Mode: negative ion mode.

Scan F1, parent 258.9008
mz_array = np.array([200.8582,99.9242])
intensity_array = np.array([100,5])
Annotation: Likely inorganic or metal-containing ion. This scan alone may not settle the call. Eluted at 374 s. CE 21.5.

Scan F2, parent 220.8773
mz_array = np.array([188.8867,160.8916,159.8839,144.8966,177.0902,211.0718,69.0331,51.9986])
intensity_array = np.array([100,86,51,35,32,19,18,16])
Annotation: Likely inorganic or metal-containing ion. Eluted at 374 s. CE 21.5.

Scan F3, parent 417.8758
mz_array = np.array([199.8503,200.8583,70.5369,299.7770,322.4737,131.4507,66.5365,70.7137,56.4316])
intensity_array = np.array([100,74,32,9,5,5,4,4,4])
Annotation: Likely inorganic or metal-containing ion. Eluted at 373 s. CE 21.5.

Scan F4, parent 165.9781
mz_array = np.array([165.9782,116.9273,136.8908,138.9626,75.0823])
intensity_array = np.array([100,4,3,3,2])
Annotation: Likely inorganic or metal-containing ion. Eluted at 375 s. CE 21.5.

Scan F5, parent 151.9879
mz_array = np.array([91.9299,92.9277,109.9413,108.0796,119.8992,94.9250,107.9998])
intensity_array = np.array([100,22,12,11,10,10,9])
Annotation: Likely inorganic or metal-containing ion. Eluted at 372 s. CE 21.5.

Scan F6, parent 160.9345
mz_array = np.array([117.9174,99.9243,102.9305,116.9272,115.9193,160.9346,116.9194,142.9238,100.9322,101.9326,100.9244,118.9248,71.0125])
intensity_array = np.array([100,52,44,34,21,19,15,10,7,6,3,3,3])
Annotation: Likely inorganic or metal-containing ion. The spectrum may be mixed. Eluted at 373 s. CE 21.5.

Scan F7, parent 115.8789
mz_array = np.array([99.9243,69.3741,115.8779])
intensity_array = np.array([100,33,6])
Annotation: Likely inorganic or metal-containing ion. This scan alone may not settle the call. The spectrum may be mixed. Eluted at 375 s. CE 21.5.

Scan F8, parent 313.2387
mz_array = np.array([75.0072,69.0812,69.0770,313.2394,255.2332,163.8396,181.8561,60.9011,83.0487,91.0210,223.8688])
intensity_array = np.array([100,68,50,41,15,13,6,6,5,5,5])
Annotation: C18H33O4-; most likely C18H34O4 as [M-H]-. No structure assigned. Much of the strong signal is not assigned to this ion. Eluted at 374 s. CE 21.5.

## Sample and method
Organism: Solanum lycopersicum
Mass spectrometer: Thermo Q Exactive Plus Orbitrap
Study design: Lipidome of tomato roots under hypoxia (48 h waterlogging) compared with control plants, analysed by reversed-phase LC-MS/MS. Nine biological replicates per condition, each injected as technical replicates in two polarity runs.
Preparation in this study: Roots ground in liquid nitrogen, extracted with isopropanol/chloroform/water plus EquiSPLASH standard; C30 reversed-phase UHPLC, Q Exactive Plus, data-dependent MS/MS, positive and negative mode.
Strain: Moneymaker
Extract: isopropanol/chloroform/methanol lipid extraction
Treatment: hypoxia (48 h waterlogging)
Material: roots
Method: C30 reversed phase, negative mode
Data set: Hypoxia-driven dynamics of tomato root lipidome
